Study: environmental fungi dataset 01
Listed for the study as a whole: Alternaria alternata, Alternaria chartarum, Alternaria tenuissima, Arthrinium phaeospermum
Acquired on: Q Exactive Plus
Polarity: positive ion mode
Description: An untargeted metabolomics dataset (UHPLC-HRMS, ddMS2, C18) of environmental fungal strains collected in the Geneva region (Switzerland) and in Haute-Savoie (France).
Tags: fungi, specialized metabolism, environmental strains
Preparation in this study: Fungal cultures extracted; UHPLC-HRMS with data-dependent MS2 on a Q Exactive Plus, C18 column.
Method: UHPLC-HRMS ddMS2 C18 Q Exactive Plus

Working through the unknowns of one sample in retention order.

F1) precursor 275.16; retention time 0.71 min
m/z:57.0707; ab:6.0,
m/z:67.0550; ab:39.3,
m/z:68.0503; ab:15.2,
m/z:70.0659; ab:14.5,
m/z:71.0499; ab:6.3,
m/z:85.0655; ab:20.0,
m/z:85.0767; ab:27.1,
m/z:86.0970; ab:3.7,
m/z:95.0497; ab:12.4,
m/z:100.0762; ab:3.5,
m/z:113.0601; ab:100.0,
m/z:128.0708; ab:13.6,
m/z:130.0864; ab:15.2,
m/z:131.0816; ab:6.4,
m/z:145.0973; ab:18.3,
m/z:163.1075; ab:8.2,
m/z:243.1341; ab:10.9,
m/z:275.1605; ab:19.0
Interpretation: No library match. Formula: undetermined. Low-mass fragments fit 145.0973 C6H13N2O2+, 131.0816 C5H11N2O2+, 130.0864 C6H12NO2+, 128.0708 C6H10NO2+, 113.0601 C6H9O2+, 95.0497 C6H7O+, 85.0767 C4H9N2+.

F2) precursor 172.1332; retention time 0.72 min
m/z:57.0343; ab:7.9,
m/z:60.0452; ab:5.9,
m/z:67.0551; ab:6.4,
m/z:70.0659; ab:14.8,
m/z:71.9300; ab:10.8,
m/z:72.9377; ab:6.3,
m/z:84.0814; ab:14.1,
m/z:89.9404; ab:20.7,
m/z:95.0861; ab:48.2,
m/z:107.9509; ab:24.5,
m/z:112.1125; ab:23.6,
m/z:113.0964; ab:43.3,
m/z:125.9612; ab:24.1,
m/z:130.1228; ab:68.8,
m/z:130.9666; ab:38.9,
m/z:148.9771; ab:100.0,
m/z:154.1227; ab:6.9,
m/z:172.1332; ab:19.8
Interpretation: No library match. Formula: undetermined. Low-mass fragments fit 154.1227 C9H16NO+, 130.1228 C7H16NO+, 113.0964 C7H13O+, 112.1125 C7H14N+, 95.0861 C7H11+, 84.0814 C5H10N+.

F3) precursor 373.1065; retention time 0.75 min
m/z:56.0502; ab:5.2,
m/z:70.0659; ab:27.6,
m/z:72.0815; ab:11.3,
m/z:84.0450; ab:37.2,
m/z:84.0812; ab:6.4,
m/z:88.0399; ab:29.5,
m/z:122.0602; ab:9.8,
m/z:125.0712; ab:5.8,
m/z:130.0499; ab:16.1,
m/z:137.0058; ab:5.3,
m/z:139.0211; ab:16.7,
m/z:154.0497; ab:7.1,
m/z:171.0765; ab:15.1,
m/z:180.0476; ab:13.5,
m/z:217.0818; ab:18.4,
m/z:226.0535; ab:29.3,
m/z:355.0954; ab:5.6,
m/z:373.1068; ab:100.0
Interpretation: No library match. Formula: undetermined. Low-mass fragments fit 171.0765 C7H11N2O3+, 130.0499 C5H8NO3+, 125.0712 C6H9N2O+, 122.0602 C7H8NO+, 88.0399 C3H6NO2+, 84.0812 C5H10N+, 84.0450 C4H6NO+.
